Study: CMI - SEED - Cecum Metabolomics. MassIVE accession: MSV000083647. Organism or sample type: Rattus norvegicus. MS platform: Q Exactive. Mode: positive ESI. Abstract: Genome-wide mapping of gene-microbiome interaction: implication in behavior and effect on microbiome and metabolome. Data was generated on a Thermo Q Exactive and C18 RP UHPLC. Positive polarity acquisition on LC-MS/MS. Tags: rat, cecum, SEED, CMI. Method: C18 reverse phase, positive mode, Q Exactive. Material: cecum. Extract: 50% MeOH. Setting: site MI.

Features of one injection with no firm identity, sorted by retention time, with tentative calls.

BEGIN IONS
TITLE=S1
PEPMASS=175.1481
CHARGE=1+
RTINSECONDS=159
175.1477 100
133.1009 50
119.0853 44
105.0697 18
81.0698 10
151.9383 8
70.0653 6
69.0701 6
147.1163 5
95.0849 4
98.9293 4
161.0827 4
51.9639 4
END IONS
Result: Losses from the precursor: C2H4 to 147.1163, C3H6 to 133.1009, C4H8 to 119.0853. Fragments with one fitting formula: 147.1163 C11H15+, 133.1009 C10H13+, 119.0853 C9H11+, 105.0697 C8H9+, 95.0849 C7H11+, 81.0698 C6H9+, 69.0701 C5H9+. No confident formula. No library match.

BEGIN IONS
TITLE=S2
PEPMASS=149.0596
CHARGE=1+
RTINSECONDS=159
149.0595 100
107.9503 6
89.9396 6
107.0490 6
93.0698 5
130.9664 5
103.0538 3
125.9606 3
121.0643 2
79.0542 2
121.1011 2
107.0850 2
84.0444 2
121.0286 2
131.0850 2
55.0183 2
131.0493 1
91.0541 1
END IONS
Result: Ion formula probably C9H9O2+.

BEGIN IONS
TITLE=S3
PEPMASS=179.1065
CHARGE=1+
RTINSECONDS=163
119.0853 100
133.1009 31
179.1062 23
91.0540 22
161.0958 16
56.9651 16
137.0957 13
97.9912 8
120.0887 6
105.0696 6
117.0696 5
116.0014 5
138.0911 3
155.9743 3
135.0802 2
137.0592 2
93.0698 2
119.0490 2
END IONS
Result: Ion C11H15O2+, likely [M+H]+ of C11H14O2; structure open.
Peak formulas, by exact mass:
  179.1062 = precursor
  161.0958 = C11H13O+
  137.0957 = C9H13O+
  133.1009 = C10H13+
  119.0853 = C9H11+
  117.0696 = C9H9+
  105.0696 = C8H9+
  91.0540 = C7H7+

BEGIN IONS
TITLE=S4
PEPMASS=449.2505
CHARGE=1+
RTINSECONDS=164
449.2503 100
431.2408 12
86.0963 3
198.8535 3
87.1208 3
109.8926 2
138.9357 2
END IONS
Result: Losses from the precursor: H2O to 431.2408. Fragments with one fitting formula: 86.0963 C5H12N+. Often a marker: 86.0963 (leucine or isoleucine immonium); isomers are possible. No confident formula. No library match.

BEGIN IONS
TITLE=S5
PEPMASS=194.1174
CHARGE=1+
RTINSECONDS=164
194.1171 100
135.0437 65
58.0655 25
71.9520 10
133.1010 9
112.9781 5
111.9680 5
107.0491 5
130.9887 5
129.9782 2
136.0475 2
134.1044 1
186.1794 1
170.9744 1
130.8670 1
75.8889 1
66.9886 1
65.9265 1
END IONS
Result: Ion C11H16NO2+, likely [M]+ of C11H16NO2; structure open.
Peak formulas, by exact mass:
  194.1171 = precursor
  135.0437 = C8H7O2+
  133.1010 = C10H13+
  107.0491 = C7H7O+
  58.0655 = C3H8N+
Possible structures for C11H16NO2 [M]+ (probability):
  (4-carboxyphenyl)methyl-trimethylazanium, C[N+](C)(C)Cc1ccc(C(=O)O)cc1 48%
  (3-carboxyphenyl)methyl-trimethylazanium, C[N+](C)(C)Cc1cccc(C(=O)O)c1 3%
  other 49%

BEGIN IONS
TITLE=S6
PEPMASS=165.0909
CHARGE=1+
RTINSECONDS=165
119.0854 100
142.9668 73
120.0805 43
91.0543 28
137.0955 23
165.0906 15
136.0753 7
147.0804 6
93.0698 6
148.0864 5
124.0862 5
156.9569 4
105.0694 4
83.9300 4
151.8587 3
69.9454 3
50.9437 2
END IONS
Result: Losses from the precursor: CO to 137.0955, CH2O2 to 119.0854. Fragments with one fitting formula: 137.0955 C9H13O+, 136.0753 C8H10NO+, 120.0805 C8H10N+, 119.0854 C9H11+, 93.0698 C7H9+, 91.0543 C7H7+. Often a marker: 120.0805 (phenylalanine immonium), 91.0543 (benzyl or tropylium); isomers are possible. No confident formula. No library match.

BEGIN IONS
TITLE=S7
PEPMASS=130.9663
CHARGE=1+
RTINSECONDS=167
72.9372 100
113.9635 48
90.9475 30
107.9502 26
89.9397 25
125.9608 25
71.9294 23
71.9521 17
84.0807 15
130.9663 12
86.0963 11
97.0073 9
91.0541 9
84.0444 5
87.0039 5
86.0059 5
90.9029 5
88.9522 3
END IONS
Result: Reads as inorganic or metal-containing ion.

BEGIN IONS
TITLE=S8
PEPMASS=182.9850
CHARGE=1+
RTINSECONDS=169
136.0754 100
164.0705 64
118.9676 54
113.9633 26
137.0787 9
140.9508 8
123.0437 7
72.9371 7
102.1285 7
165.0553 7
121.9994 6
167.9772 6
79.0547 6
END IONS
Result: Reads as inorganic or metal-containing ion. This scan alone may not settle the call.

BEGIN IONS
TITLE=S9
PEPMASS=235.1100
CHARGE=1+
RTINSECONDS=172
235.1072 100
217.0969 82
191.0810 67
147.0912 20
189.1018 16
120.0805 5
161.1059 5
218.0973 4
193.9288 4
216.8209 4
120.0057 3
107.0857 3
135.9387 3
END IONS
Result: Ion C12H15N2O3+, likely [M+H]+ of C12H14N2O3; structure open.
Peak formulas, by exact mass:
  235.1072 = precursor
  217.0969 = C12H13N2O2+
  191.0810 = C10H11N2O2+
  189.1018 = C11H13N2O+
  147.0912 = C9H11N2+
  120.0805 = C8H10N+

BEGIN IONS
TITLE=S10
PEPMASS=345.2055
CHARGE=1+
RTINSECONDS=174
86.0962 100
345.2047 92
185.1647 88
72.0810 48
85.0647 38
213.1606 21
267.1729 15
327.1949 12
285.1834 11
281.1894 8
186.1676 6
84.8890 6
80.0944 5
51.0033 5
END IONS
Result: Losses from the precursor: H2O to 327.1949, C2H4O2 to 285.1834. Fragments with one fitting formula: 86.0962 C5H12N+, 85.0647 C5H9O+, 72.0810 C4H10N+. Often a marker: 86.0962 (leucine or isoleucine immonium); isomers are possible. No confident formula. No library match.

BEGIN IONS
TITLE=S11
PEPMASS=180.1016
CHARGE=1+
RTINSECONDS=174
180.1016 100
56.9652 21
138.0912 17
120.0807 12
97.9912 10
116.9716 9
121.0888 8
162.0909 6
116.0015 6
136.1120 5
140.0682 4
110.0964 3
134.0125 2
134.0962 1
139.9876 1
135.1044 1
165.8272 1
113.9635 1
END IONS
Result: Ion formula C10H14NO2+; adduct and structure open.

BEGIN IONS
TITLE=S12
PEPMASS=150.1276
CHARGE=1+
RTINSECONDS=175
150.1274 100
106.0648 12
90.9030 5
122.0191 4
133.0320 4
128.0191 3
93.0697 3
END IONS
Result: Ion formula C10H16N+; adduct and structure open.

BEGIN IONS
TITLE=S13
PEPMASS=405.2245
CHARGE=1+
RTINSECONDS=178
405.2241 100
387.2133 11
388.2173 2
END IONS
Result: Ion C21H34NaO6+, likely [M+Na]+ of C21H34O6; structure open.
Peak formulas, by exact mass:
  405.2241 = precursor
  387.2133 = C21H32NaO5+
Possible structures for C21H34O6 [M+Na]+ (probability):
  Sarcostin, CC(O)C1(O)CCC2(O)C3(O)CC=C4CC(O)CCC4(C)C3CC(O)C12C 16%
  CC(O)C1(O)CCC2(O)C3CC=C4CC(O)CCC4(C)C3C(O)C2(O)C1C 3%
  other 81%

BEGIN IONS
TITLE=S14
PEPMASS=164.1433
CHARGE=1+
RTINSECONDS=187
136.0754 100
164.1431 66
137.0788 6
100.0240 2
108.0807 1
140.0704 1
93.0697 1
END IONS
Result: Ion formula C11H18N+; adduct and structure open. Some main peaks are unassigned, so the spectrum may be mixed.

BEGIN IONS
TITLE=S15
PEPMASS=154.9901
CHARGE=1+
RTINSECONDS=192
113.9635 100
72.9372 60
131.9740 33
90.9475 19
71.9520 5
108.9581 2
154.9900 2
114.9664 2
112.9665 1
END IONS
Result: Reads as inorganic or metal-containing ion.

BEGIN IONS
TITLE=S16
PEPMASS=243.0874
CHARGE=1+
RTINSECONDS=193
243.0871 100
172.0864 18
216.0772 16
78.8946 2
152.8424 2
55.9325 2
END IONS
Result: [M+H]+ of C12H10N4O2; best candidate, uncertain: lumichrome, Cc1cc2nc3[nH]c(=O)[nH]c(=O)c3nc2cc1C.
Peak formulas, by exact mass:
  243.0871 = precursor
  216.0772 = C11H10N3O2+
  172.0864 = C10H10N3+
Possible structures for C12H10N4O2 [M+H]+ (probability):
  lumichrome, Cc1cc2nc3[nH]c(=O)[nH]c(=O)c3nc2cc1C 63%
  Cc1cc(C)c2nc3c(=O)[nH][nH]c(=O)c3nc2c1 6%
  6,9-dimethyl-1H-benzo[g]pteridine-2,4-dione, Cc1ccc(C)c2nc3c(=O)[nH]c(=O)[nH]c3nc12 5%
  7,9-dimethyl-1H-benzo[g]pteridine-2,4-dione, Cc1cc(C)c2nc3[nH]c(=O)[nH]c(=O)c3nc2c1 3%
  other 23%

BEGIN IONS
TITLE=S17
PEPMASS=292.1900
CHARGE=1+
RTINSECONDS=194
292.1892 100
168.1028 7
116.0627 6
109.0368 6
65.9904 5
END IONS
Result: Ion formula C17H26NO3+; adduct and structure open. This scan alone may not settle the call.

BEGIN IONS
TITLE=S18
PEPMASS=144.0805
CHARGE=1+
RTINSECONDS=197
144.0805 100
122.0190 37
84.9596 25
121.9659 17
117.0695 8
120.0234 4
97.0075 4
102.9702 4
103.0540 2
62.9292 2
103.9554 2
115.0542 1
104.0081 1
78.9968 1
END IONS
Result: Ion formula C10H10N+; adduct and structure open. May be an in-source fragment.

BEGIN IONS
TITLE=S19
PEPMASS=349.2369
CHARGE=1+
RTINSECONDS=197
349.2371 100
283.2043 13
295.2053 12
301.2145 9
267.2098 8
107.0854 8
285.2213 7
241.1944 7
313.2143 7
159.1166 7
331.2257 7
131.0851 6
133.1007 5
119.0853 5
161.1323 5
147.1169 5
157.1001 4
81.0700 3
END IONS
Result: [M+H]+ of C21H32O4; best candidate, uncertain: Alfadolone, CC12CC(=O)C3C(CCC4CC(O)CCC43C)C1CCC2C(=O)CO.
Peak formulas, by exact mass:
  349.2371 = precursor
  331.2257 = C21H31O3+
  295.2053 = C21H27O+
  285.2213 = C20H29O+
  283.2043 = C20H27O+
  267.2098 = C20H27+
  241.1944 = C18H25+
  161.1323 = C12H17+
  159.1166 = C12H15+
  157.1001 = C12H13+
  147.1169 = C11H15+
  133.1007 = C10H13+
  131.0851 = C10H11+
  119.0853 = C9H11+
  107.0854 = C8H11+
  81.0700 = C6H9+
Possible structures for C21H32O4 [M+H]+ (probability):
  Alfadolone, CC12CC(=O)C3C(CCC4CC(O)CCC43C)C1CCC2C(=O)CO 61%
  CC(=O)C1(O)CCC2C3CCC4CC(O)CCC4(C)C3C(=O)CC21C 7%
  CC12CCCCC1CCC1C2C2CC3(C(O)O2)C(C(=O)CO)CCC13 5%
  CC12CCC(O)CC1CCC1C2C(=O)CC2(C)C1CCC(=O)C2(C)O 4%
  other 23%

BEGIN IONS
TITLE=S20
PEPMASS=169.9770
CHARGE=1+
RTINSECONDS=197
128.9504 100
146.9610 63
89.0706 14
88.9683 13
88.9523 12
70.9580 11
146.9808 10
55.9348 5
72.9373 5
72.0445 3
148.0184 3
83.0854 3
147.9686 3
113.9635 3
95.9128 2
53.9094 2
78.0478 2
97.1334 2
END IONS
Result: Reads as inorganic or metal-containing ion.

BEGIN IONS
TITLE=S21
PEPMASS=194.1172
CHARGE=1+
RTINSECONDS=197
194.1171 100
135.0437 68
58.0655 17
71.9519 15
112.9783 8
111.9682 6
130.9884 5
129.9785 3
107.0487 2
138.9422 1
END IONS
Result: Ion C11H16NO2+, likely [M]+ of C11H16NO2; structure open.
Peak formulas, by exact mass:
  194.1171 = precursor
  135.0437 = C8H7O2+
  58.0655 = C3H8N+
Possible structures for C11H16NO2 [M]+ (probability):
  (4-carboxyphenyl)methyl-trimethylazanium, C[N+](C)(C)Cc1ccc(C(=O)O)cc1 48%
  (3-carboxyphenyl)methyl-trimethylazanium, C[N+](C)(C)Cc1cccc(C(=O)O)c1 3%
  other 49%

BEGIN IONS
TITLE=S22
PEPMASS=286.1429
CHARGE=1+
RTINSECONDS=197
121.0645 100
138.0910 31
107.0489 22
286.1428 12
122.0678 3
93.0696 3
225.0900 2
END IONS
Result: [M+H]+ of C17H19NO3, probably 3-(4-hydroxyphenyl)-N-[2-(4-hydroxyphenyl)ethyl]propanamide, O=C(CCc1ccc(O)cc1)NCCc1ccc(O)cc1.
Peak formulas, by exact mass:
  286.1428 = precursor
  138.0910 = C8H12NO+ (piece *NCCc1ccc(O)cc1)
  121.0645 = C8H9O+ (piece *CCc1ccc(O)cc1)
  107.0489 = C7H7O+ hydroxybenzyl
Possible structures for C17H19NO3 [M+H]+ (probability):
  3-(4-hydroxyphenyl)-N-[2-(4-hydroxyphenyl)ethyl]propanamide, O=C(CCc1ccc(O)cc1)NCCc1ccc(O)cc1 72%
  other 28%

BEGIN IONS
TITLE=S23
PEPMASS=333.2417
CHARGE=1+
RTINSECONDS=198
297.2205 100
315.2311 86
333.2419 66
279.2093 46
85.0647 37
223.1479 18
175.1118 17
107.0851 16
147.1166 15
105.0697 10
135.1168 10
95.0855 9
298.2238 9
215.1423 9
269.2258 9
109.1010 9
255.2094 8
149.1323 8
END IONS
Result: [M+H]+ of C21H32O3; a weak lead is Alfaxalone, CC(=O)C1CCC2C3CCC4CC(O)CCC4(C)C3C(=O)CC12C or something close to it.
Peak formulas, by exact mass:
  333.2419 = precursor
  315.2311 = C21H31O2+
  297.2205 = C21H29O+
  279.2093 = C21H27+
  269.2258 = C20H29+
  255.2094 = C19H27+
  215.1423 = C15H19O+
  175.1118 = C12H15O+
  149.1323 = C11H17+
  147.1166 = C11H15+
  135.1168 = C10H15+
  109.1010 = C8H13+
  107.0851 = C8H11+
  105.0697 = C8H9+
  95.0855 = C7H11+
  85.0647 = C5H9O+
Possible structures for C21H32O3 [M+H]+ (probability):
  Alfaxalone, CC(=O)C1CCC2C3CCC4CC(O)CCC4(C)C3C(=O)CC12C 46%
  CC(=O)C1CCC2C3CCC4CC(O)CCC4(C)C3C3OC3C12C 7%
  CC(=O)C1CCC2C3CCC4CC(O)CCC4(C)C34OC4CC12C 5%
  CC1OC2C(=O)C3C(CCC4CC(O)CCC43C)C3CCC1C23C 5%
  CC(=O)C1CCC2C3CCC4CCC(O)CC4(C)C3C(=O)CC12C 5%
  other 32%

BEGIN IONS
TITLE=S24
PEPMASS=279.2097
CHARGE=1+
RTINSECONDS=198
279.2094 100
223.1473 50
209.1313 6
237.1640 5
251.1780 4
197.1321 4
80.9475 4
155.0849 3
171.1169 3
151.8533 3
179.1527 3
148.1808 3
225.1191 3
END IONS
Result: Ion formula probably C21H27+. May be an in-source fragment.
Peak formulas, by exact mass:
  279.2094 = precursor
  251.1780 = C19H23+
  237.1640 = C18H21+
  223.1473 = C17H19+
  209.1313 = C16H17+
  197.1321 = C15H17+
  171.1169 = C13H15+
  155.0849 = C12H11+

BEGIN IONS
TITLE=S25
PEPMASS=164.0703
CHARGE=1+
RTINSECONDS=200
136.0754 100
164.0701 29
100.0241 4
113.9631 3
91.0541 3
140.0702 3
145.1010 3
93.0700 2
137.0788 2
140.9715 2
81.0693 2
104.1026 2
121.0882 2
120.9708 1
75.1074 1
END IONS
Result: Ion formula C9H10NO2+; adduct and structure open. This scan alone may not settle the call.
Peak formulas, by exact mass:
  164.0701 = precursor
  136.0754 = C8H10NO+
